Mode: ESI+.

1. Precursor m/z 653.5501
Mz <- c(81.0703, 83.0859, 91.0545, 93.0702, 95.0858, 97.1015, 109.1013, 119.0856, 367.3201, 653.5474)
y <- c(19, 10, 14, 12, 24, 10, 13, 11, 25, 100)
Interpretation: Tentative composition C43H73O4+. Class: Glycerolipids. Confidence 0.88. Retention 9.5 min. Collision energy 25.
Assigned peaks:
653.5474 precursor
367.3201 C23H43O3+
119.0856 C9H11+
109.1013 C8H13+
97.1015 C7H13+
95.0858 C7H11+
93.0702 C7H9+
91.0545 C7H7+
83.0859 C6H11+
81.0703 C6H9+

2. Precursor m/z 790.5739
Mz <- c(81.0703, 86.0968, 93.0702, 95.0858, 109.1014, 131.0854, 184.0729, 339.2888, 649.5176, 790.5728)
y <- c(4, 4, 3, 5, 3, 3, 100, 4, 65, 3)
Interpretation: Likely the lipid PC O-38:7 (C46H80NO7P, [M+H]+). This scan alone may not settle the call. Confidence 0.86. The spectrum may be mixed. Retention 9.5 min. Collision energy 25.
Assigned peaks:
790.5728 precursor
184.0729 C5H15NO4P+
95.0858 C7H11+
86.0968 C5H12N+
81.0703 C6H9+

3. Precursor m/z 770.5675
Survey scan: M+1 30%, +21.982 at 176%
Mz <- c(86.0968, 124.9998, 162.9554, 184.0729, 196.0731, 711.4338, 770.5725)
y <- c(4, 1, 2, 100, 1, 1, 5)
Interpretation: Tentative composition C43H81NO8P+. Confidence 0.81. Retention 9.5 min. Collision energy 25.
Assigned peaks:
770.5725 precursor
184.0729 C5H15NO4P+

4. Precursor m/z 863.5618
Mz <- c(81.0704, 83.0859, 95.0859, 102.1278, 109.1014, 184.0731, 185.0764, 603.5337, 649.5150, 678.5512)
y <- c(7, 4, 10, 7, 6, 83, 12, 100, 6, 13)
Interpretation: By mass alone: 109.1014 C8H13+, 102.1278 C6H16N+, 95.0859 C7H11+, 81.0704 C6H9+. Formula: undetermined. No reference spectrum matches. Retention 9.5 min. Collision energy 25.

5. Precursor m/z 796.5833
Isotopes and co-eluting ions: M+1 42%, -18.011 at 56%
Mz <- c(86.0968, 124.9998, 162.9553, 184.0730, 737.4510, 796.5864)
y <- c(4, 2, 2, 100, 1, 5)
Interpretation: Tentative composition C45H83NO8P+. Class: Glycerophospholipids. Confidence 0.88. Retention 9.6 min. Collision energy 25.
Assigned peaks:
796.5864 precursor
184.0730 C5H15NO4P+

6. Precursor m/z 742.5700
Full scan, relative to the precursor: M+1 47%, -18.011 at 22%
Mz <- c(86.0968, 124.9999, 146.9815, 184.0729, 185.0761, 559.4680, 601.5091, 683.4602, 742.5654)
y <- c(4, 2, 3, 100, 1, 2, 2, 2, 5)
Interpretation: Likely formula C42H80NO7P ([M+H]+, ion C42H81NO7P+). Class: Glycerophospholipids. Confidence 0.83. Retention 9.6 min. Collision energy 25.
Assigned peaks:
184.0729 C5H15NO4P+
86.0968 C5H12N+

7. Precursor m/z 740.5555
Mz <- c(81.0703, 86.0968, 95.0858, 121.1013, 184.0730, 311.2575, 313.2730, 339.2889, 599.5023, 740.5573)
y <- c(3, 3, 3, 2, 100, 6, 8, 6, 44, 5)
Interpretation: Formula: undetermined. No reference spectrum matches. The spectrum may be mixed. Retention 9.6 min. Collision energy 25.

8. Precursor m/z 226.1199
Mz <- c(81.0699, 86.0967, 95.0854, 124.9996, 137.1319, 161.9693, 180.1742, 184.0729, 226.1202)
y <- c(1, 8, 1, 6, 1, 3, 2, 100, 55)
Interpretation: Losses from the precursor: C3H6 to 184.0729. Formula candidates: C8H21NO4P+ (80% of fragment height). If C8H21NO4P+: assigned ions: 184.0729 C5H15NO4P+, 124.9996 C2H6O4P+, 86.0967 C5H12N+. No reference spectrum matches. Retention 9.6 min. Collision energy 25.

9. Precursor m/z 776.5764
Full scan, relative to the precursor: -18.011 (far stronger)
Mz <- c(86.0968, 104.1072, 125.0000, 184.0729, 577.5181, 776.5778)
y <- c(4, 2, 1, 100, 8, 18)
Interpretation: Tentatively CCCCCCCCC=CCCCCCCCC(=O)OC(COC(=O)CCCCCCCCCCCCCCC)COP(=O)(O)OCC[N+](C)(C)CO or a related isomer (C42H83NO9P, [M]+). Class: Glycerophospholipids. Confidence 0.51. Retention 9.6 min. Collision energy 25.
Assigned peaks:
776.5778 precursor
577.5181 C37H69O4+
184.0729 C5H15NO4P+

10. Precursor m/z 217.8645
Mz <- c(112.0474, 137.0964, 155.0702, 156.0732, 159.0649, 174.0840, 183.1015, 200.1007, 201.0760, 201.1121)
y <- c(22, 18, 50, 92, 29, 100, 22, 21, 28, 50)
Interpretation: Formula: undetermined. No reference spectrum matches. Retention 9.6 min. Collision energy 25.

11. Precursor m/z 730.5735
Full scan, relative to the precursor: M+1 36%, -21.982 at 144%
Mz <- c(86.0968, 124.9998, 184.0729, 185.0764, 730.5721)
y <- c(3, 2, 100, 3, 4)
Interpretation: Tentative composition C41H81NO7P+. Retention 9.6 min. Collision energy 25.
Assigned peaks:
730.5721 precursor
184.0729 C5H15NO4P+

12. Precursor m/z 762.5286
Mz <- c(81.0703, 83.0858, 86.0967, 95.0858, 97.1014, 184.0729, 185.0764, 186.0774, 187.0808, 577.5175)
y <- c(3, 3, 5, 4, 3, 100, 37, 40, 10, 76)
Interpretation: [M+H]+ of PS 34:1, C40H76NO10P. The spectrum may be mixed. Retention 9.6 min. Collision energy 25.

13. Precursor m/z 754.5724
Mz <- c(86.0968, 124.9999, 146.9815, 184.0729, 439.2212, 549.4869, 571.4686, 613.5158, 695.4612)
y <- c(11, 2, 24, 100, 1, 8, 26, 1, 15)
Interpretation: Tentative composition C43H81NO7P+. Confidence 0.66. Retention 9.7 min. Collision energy 25.
Assigned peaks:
549.4869 C35H65O4+
184.0729 C5H15NO4P+
86.0968 C5H12N+

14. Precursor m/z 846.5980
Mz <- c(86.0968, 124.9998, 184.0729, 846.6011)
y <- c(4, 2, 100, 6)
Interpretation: Likely formula C49H84NO8P ([M+H]+, ion C49H85NO8P+). Class: Glycerophospholipids. Confidence 0.81. Retention 9.7 min. Collision energy 25.
Assigned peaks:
846.6011 precursor
184.0729 C5H15NO4P+

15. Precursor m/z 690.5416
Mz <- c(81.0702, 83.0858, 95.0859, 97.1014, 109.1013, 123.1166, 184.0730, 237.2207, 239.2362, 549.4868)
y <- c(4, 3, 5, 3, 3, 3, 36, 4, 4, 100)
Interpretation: The ion is C38H77NO7P+. Class: Glycerophospholipids. This scan alone may not settle the call. Confidence 0.97. The spectrum may be mixed. Retention 9.7 min. Collision energy 25.
Assigned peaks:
549.4868 C35H65O4+
184.0730 C5H15NO4P+
95.0859 C7H11+

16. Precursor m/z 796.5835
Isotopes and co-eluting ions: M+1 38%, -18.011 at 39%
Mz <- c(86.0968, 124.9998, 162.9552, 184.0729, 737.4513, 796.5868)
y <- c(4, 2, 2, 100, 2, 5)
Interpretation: Tentative composition C45H83NO8P+. Class: Glycerophospholipids. Confidence 0.88. Retention 9.7 min. Collision energy 25.
Assigned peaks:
796.5868 precursor
184.0729 C5H15NO4P+
86.0968 C5H12N+

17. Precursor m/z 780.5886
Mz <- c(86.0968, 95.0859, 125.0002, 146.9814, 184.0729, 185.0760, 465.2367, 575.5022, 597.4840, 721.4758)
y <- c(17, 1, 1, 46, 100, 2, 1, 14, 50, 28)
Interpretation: Tentative composition C45H83NO7P+. The spectrum may be mixed. Retention 9.7 min. Collision energy 25.
Assigned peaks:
597.4840 C32H70O7P+
575.5022 C37H67O4+
184.0729 C5H15NO4P+
86.0968 C5H12N+

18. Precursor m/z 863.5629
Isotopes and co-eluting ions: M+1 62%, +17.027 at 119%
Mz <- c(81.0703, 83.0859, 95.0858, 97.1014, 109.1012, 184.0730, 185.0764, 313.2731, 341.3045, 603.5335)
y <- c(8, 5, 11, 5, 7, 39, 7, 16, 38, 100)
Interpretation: By mass alone: 109.1012 C8H13+, 95.0858 C7H11+, 81.0703 C6H9+. Formula: undetermined. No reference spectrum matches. Retention 9.7 min. Collision energy 25.

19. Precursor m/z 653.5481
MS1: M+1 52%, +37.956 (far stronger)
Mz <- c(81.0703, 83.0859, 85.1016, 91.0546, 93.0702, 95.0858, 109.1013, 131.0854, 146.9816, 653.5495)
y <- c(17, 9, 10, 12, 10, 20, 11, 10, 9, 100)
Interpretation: Tentative composition C43H73O4+. Class: Glycerolipids. Confidence 0.88. Retention 9.8 min. Collision energy 25.
Assigned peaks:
653.5495 precursor
131.0854 C10H11+
109.1013 C8H13+
95.0858 C7H11+
93.0702 C7H9+
91.0546 C7H7+
85.1016 C6H13+
83.0859 C6H11+
81.0703 C6H9+

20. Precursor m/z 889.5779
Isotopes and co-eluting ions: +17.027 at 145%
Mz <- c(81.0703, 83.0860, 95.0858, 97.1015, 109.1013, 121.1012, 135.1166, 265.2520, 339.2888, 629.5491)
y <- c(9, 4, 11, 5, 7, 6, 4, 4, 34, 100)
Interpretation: A weak lead: PI 38:3, C47H85O13P, [M+H]+. Confidence 0.59. Retention 9.8 min. Collision energy 25.
Assigned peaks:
629.5491 C41H73O4+
339.2888 C21H39O3+
265.2520 C18H33O+
121.1012 C9H13+
109.1013 C8H13+
97.1015 C7H13+
95.0858 C7H11+
83.0860 C6H11+
81.0703 C6H9+

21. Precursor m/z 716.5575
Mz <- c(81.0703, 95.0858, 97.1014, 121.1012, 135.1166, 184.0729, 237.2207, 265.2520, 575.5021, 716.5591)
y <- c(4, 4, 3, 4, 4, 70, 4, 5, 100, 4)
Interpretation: Likely formula C40H78NO7P ([M+H]+, ion C40H79NO7P+). Class: Glycerophospholipids. This scan alone may not settle the call. Confidence 0.88. The spectrum may be mixed. Retention 9.8 min. Collision energy 25.
Assigned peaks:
716.5591 precursor
575.5021 C37H67O4+
265.2520 C18H33O+
237.2207 C16H29O+
184.0729 C5H15NO4P+
135.1166 C10H15+
95.0858 C7H11+
81.0703 C6H9+

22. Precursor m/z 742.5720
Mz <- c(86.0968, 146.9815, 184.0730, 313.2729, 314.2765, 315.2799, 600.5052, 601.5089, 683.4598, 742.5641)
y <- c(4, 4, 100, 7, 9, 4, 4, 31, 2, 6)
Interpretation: [M+H]+ of PC O-34:3, C42H80NO7P. This scan alone may not settle the call. Confidence 0.90. The spectrum may be mixed. Retention 9.8 min. Collision energy 25.
Assigned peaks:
601.5089 C38H67NO4+•
313.2729 C19H37O3+
184.0730 C5H15NO4P+

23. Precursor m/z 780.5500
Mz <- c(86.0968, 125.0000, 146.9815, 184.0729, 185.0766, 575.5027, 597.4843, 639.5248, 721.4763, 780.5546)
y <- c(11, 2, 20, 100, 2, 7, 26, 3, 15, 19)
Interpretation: Tentative composition C42H80NNaO8P+. Class: Glycerophospholipids. Confidence 0.62. The spectrum may be mixed. Retention 9.8 min. Collision energy 25.
Assigned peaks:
780.5546 precursor
721.4763 C39H71NaO8P+ loss of C3H9N
146.9815 C2H5NaO4P+
86.0968 C5H12N+

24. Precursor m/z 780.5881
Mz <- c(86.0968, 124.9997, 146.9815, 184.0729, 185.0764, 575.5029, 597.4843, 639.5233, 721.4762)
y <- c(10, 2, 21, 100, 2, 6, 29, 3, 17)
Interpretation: Tentative composition C45H83NO7P+. The spectrum may be mixed. Retention 9.8 min. Collision energy 25.
Assigned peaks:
597.4843 C32H70O7P+
575.5029 C37H67O4+
184.0729 C5H15NO4P+
86.0968 C5H12N+

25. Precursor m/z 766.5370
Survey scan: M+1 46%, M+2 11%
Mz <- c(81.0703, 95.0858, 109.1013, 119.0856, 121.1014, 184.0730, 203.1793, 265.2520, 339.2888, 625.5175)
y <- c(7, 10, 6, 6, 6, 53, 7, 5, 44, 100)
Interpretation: The ion is C43H77NO8P+. Retention 9.8 min. Collision energy 25.

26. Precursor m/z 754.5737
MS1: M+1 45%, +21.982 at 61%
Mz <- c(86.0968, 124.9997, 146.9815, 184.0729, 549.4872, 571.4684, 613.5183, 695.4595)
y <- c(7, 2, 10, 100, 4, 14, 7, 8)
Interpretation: Tentative composition C43H81NO7P+. Confidence 0.66. Retention 9.9 min. Collision energy 25.
Assigned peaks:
613.5183 C40H69O4+
549.4872 C35H65O4+
184.0729 C5H15NO4P+
86.0968 C5H12N+

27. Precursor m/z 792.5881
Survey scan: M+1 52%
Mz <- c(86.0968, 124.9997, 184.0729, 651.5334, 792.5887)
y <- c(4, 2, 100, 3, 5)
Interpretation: Likely formula C46H82NO7P ([M+H]+, ion C46H83NO7P+). Class: Glycerophospholipids. Confidence 0.89. Retention 9.9 min. Collision energy 25.
Assigned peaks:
792.5887 precursor
184.0729 C5H15NO4P+

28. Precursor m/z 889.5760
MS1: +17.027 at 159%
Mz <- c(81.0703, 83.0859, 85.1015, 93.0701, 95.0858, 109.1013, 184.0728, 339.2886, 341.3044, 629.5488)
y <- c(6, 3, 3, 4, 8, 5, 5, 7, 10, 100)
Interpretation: A weak lead: PI 38:3, C47H85O13P, [M+H]+. Confidence 0.50. Retention 9.9 min. Collision energy 25.
Assigned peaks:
629.5488 C41H73O4+
341.3044 C21H41O3+
339.2886 C21H39O3+
109.1013 C8H13+
95.0858 C7H11+
93.0701 C7H9+
81.0703 C6H9+

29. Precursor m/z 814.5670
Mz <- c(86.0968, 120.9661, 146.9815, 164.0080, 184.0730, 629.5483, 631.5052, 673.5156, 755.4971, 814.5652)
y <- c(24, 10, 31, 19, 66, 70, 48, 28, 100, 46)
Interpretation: Likely formula C46H82NO7P ([M+Na]+, ion C46H82NNaO7P+). Class: Glycerophospholipids. Confidence 0.77. Retention 9.9 min. Collision energy 25.
Assigned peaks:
814.5652 precursor
755.4971 C43H73NaO7P+ loss of C3H9N
629.5483 C39H74NaO4+
164.0080 C2H8NNaO4P+
146.9815 C2H5NaO4P+
86.0968 C5H12N+

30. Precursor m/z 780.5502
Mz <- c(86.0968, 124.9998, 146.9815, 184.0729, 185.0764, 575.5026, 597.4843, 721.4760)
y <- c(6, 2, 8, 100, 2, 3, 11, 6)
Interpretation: Tentative composition C42H80NNaO8P+. Class: Glycerophospholipids. Confidence 0.62. The spectrum may be mixed. Retention 9.9 min. Collision energy 25.
Assigned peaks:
146.9815 C2H5NaO4P+
86.0968 C5H12N+

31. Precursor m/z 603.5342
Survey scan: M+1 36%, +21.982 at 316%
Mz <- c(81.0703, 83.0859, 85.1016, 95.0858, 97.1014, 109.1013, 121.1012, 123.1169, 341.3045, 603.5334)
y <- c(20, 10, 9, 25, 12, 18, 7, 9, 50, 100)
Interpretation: Tentative composition C39H71O4+. Retention 9.9 min. Collision energy 25.
Assigned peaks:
603.5334 precursor
341.3045 C21H41O3+
123.1169 C9H15+
121.1012 C9H13+
109.1013 C8H13+
97.1014 C7H13+
95.0858 C7H11+
85.1016 C6H13+
83.0859 C6H11+
81.0703 C6H9+

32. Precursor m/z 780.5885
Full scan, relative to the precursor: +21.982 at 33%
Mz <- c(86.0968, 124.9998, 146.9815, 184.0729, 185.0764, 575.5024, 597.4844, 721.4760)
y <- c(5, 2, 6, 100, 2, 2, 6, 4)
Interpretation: Likely formula C45H82NO7P ([M+H]+, ion C45H83NO7P+). Class: Glycerophospholipids. Confidence 0.88. Retention 9.9 min. Collision energy 25.
Assigned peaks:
597.4844 C32H70O7P+
184.0729 C5H15NO4P+
86.0968 C5H12N+

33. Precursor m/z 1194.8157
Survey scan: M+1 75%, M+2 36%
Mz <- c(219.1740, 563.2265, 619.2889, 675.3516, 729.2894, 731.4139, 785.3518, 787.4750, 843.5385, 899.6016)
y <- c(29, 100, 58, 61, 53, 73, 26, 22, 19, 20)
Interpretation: Tentative composition C73H112NO12+. Confidence 0.35. Retention 9.9 min. Collision energy 25.
Assigned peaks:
899.6016 C56H83O9+
843.5385 C52H75O9+
785.3518 C45H53O12+
731.4139 C44H59O9+
729.2894 C41H45O12+
675.3516 C40H51O9+
219.1740 C15H23O+

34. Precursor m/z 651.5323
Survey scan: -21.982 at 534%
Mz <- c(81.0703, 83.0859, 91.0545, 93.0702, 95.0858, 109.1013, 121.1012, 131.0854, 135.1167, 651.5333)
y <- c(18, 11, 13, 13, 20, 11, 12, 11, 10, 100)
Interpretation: Tentative composition C43H71O4+. Retention 10.0 min. Collision energy 25.
Assigned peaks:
651.5333 precursor
135.1167 C10H15+
131.0854 C10H11+
121.1012 C9H13+
109.1013 C8H13+
95.0858 C7H11+
93.0702 C7H9+
91.0545 C7H7+
83.0859 C6H11+
81.0703 C6H9+

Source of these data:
Organism: Homo sapiens
Instrument: ABI Sciex 6600 TripleTOF
Genotype: circLARP2 knockout
Strain: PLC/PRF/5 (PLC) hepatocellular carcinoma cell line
Material: Cultured cells
Sample: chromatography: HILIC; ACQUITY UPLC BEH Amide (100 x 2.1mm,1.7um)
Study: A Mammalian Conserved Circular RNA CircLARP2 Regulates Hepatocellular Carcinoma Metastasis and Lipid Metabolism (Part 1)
